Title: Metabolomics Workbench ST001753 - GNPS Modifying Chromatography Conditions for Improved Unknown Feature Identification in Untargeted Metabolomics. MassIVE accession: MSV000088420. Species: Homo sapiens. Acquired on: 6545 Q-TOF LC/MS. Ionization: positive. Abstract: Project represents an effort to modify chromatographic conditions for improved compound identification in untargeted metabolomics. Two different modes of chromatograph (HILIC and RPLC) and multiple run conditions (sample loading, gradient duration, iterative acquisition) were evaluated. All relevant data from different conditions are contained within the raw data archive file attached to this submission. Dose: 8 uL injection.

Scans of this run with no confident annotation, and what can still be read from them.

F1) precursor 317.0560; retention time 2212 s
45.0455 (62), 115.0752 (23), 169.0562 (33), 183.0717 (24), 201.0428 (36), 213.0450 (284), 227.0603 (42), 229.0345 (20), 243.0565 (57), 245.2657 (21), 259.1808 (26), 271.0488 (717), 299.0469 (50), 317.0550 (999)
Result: Tentative formulas, best first: C10H13N4O6S+, score 0.11.

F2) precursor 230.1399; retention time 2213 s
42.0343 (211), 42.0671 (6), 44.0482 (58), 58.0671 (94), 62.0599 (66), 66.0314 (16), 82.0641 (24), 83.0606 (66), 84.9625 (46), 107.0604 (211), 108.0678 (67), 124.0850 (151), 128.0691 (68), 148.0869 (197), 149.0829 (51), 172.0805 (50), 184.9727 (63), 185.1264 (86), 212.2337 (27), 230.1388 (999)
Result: Ion formula C12H16N5+; adduct and structure open. A better scan would help confirm this. Confidence 0.92.
Assigned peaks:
  230.1388 C12H16N5+ (precursor)
  149.0829 C7H9N4+
  148.0869 C8H10N3+
  108.0678 C6H8N2+•
  107.0604 C6H7N2+
  83.0606 C4H7N2+
  82.0641 C5H8N+
  42.0343 C2H4N+

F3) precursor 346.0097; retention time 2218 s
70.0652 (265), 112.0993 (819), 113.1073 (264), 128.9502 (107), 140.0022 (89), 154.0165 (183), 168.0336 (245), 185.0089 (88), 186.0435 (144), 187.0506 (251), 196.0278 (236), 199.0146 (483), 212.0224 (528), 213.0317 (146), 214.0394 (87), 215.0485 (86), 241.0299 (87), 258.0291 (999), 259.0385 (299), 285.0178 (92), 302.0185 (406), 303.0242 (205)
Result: Losses from the precursor: CO2 to 302.0185. Fragments with one fitting formula: 113.1073 C6H13N2+, 70.0652 C4H8N+. Often a marker: 70.0652 (proline immonium); isomers are possible.

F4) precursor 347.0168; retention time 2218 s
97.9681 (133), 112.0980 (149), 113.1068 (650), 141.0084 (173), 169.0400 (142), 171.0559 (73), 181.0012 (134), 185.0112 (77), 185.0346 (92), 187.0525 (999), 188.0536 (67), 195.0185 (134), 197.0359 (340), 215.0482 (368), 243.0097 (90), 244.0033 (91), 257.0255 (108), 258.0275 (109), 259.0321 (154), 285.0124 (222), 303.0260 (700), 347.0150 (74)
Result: Losses from the precursor: CO2 to 303.0260. Fragments with one fitting formula: 113.1068 C6H13N2+.

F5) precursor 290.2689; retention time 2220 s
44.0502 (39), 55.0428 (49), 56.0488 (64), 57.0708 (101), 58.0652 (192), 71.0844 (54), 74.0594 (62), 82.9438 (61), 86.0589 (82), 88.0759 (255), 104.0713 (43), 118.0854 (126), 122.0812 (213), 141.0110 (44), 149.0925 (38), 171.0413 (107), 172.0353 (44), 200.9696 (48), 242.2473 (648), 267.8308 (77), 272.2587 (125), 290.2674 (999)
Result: Ion C16H36NO3+, likely [M+H]+ of C16H35NO3; structure open. Confidence 0.78.
Assigned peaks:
  290.2674 C16H36NO3+ (precursor)
  272.2587 C16H34NO2+
  242.2473 C15H32NO+
  122.0812 C4H12NO3+
  118.0854 C5H12NO2+
  104.0713 C4H10NO2+
  88.0759 C4H10NO+
  86.0589 C4H8NO+
  74.0594 C3H8NO+
  58.0652 C3H8N+
  57.0708 C4H9+
  56.0488 C3H6N+
  44.0502 C2H6N+

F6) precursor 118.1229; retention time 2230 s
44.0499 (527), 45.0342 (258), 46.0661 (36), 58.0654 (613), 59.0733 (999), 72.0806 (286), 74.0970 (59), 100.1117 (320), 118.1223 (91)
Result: [M+H]+ of C6H15NO, probably N,N-Diethylethanolamine, CCN(CC)CCO. Confidence 0.80.
Candidates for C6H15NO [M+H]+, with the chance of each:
  N,N-Diethylethanolamine, CCN(CC)CCO, p=80%
  other, p=20%
Assigned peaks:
  118.1223 C6H16NO+ (precursor)
  100.1117 C6H14N+
  74.0970 C4H12N+
  72.0806 C4H10N+
  58.0654 C3H8N+
  45.0342 C2H5O+
  44.0499 C2H6N+

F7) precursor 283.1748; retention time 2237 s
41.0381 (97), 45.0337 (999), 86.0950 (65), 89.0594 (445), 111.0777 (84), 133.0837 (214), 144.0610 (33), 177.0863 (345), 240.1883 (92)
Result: [M+H]+ of C12H26O7, probably Hexaethylene glycol, OCCOCCOCCOCCOCCOCCO. A better scan would help confirm this. Confidence 0.81.
Candidates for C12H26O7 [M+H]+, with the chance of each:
  Hexaethylene glycol, OCCOCCOCCOCCOCCOCCO, p=81%
  other, p=19%
Assigned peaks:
  89.0594 C4H9O2+ (piece *CCOCCO)
  45.0337 C2H5O+
  41.0381 C3H5+

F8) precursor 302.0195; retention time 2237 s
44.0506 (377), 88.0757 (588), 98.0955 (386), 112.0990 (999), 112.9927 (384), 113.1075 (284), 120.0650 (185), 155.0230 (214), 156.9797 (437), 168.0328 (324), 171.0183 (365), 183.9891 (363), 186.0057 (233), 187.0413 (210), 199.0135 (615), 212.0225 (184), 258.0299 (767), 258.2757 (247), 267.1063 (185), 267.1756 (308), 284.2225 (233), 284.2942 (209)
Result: Losses from the precursor: CO2 to 258.0299. Fragments with one fitting formula: 98.0955 C6H12N+, 88.0757 C4H10NO+.

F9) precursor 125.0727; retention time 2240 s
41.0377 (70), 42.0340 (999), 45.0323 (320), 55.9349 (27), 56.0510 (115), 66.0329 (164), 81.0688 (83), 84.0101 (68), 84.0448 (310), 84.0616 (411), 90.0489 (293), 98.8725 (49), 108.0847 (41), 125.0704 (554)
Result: Fragments with one fitting formula: 84.0448 C4H6NO+, 42.0340 C2H4N+. Often a marker: 84.0448 (glutamate or glutamine fragment); isomers are possible.

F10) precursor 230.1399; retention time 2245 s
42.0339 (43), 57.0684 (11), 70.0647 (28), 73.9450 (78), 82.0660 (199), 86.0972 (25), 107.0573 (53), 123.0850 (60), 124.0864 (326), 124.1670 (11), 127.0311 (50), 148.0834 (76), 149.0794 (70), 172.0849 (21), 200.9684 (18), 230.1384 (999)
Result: Ion formula C12H16N5+; adduct and structure open. A better scan would help confirm this. Confidence 0.98.
Assigned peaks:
  230.1384 C12H16N5+ (precursor)
  124.0864 C6H10N3+
  86.0972 C5H12N+
  82.0660 C5H8N+
  70.0647 C4H8N+
  42.0339 C2H4N+

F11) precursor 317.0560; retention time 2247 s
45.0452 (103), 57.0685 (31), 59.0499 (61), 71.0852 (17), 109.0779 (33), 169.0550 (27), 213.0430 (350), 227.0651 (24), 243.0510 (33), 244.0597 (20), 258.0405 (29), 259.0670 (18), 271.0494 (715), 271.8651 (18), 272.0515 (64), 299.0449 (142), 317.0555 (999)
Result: Losses from the precursor: H2O to 299.0449, CH2O2 to 271.0494. Fragments with one fitting formula: 59.0499 C3H7O+.

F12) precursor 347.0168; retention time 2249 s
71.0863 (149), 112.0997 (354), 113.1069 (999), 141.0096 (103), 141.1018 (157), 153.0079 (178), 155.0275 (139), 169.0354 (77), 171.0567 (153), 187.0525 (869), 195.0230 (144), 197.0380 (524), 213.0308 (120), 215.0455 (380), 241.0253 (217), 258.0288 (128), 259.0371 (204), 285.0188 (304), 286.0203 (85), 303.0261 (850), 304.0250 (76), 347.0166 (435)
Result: Losses from the precursor: CO2 to 303.0261. Fragments with one fitting formula: 113.1069 C6H13N2+, 71.0863 C5H11+. Tentative formulas, best first: C9H14N2NaO7P2+, score 0.11.

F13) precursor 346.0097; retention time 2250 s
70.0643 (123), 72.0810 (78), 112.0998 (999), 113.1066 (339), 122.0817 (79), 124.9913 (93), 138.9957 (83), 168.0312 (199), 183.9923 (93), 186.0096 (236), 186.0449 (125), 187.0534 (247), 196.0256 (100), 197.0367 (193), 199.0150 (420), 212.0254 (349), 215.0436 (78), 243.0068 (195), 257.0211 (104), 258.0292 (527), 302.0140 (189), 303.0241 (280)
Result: Fragments with one fitting formula: 122.0817 C4H12NO3+, 113.1066 C6H13N2+, 72.0810 C4H10N+, 70.0643 C4H8N+.

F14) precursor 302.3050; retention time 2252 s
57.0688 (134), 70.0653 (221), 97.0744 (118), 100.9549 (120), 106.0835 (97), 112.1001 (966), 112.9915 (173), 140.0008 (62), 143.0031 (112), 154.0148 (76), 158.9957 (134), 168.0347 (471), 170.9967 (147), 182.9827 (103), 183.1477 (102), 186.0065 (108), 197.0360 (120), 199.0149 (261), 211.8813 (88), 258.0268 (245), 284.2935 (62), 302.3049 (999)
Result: Ion C18H40NO2+, likely [M+H]+ of C18H39NO2; structure open. Some main peaks are unassigned, so the spectrum may be mixed.

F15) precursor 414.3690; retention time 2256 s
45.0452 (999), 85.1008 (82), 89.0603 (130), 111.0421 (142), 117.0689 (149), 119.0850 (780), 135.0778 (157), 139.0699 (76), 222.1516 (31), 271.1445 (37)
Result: Fragments with one fitting formula: 119.0850 C9H11+, 117.0689 C9H9+, 89.0603 C4H9O2+, 85.1008 C6H13+. Tentative formulas, best first: C23H48N3O3+, score 0.23.

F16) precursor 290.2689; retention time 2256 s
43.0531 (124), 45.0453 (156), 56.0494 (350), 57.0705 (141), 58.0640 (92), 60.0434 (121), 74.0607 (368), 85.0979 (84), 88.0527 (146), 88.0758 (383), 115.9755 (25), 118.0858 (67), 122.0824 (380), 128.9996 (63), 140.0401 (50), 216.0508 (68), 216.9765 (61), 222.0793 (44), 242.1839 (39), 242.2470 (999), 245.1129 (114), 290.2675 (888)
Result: Tentatively N,N-bis(2-hydroxyethyl)dodecan-1-amine oxide, CCCCCCCCCCCC[N+]([O-])(CCO)CCO or a related isomer (C16H35NO3, [M+H]+). A better scan would help confirm this. Confidence 0.50.
Candidates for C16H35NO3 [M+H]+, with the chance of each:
  N,N-bis(2-hydroxyethyl)dodecan-1-amine oxide, CCCCCCCCCCCC[N+]([O-])(CCO)CCO, p=50%
  other, p=50%
Assigned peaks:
  290.2675 C16H36NO3+ (precursor)
  242.2470 C15H32NO+
  118.0858 C5H12NO2+
  88.0758 C4H10NO+
  74.0607 C3H8NO+
  60.0434 C2H6NO+
  57.0705 C4H9+
  56.0494 C3H6N+

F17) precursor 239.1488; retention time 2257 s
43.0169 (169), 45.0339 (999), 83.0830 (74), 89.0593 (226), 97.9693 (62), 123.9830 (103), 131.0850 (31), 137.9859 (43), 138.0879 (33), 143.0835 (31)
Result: Tentatively pentaethylene glycol, OCCOCCOCCOCCOCCO (C10H22O6, [M+H]+). Confidence 0.50.
Candidates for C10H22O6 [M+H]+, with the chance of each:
  pentaethylene glycol, OCCOCCOCCOCCOCCO, p=50%
  other, p=50%
Assigned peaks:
  89.0593 C4H9O2+
  45.0339 C2H5O+
  43.0169 C2H3O+

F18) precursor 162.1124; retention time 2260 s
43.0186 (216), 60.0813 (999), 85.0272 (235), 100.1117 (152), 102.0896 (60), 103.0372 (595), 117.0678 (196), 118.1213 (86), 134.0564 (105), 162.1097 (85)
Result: Ion formula C7H16NO3+; adduct and structure open. A better scan would help confirm this. Confidence 0.98.
Assigned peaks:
  100.1117 C6H14N+
  60.0813 C3H10N+
  43.0186 C2H3O+

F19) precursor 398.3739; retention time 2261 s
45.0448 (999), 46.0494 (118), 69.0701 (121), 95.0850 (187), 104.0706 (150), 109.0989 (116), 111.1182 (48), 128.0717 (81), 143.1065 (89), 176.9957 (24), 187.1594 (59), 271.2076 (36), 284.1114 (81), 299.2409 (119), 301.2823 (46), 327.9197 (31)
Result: Fragments with one fitting formula: 104.0706 C4H10NO2+, 95.0850 C7H11+, 69.0701 C5H9+. Tentative formulas, best first: C23H48N3O2+, score 0.23.

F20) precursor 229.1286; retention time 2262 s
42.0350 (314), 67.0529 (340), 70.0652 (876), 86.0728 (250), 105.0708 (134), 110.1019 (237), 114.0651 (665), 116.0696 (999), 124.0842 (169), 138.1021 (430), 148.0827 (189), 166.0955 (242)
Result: Ion formula probably C9H17N4O3+. A better scan would help confirm this. Confidence 0.74.
Assigned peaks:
  138.1021 C7H12N3+
  116.0696 C5H10NO2+
  114.0651 C4H8N3O+
  70.0652 C4H8N+

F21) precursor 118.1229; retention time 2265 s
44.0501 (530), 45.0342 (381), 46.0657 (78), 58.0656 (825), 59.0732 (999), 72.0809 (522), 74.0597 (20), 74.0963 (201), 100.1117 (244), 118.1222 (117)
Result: [M+H]+ of C6H15NO, probably N,N-Diethylethanolamine, CCN(CC)CCO. Likely class: Organonitrogen compounds. Confidence 0.80.
Candidates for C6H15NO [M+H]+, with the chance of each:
  N,N-Diethylethanolamine, CCN(CC)CCO, p=80%
  other, p=20%
Assigned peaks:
  118.1222 C6H16NO+ (precursor)
  100.1117 C6H14N+
  74.0963 C4H12N+
  72.0809 C4H10N+
  58.0656 C3H8N+
  46.0657 C2H8N+
  45.0342 C2H5O+
  44.0501 C2H6N+

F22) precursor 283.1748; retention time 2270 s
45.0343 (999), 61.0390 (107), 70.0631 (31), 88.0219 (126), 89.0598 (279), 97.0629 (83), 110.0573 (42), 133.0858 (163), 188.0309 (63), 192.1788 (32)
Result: Tentative formulas, best first: C12H27O7+, score 0.64. Top candidate: [M+H]+ of C12H26O7. Assuming C12H27O7+: fragments: 133.0858 C6H13O3+, 89.0598 C4H9O2+, 45.0343 C2H5O+.
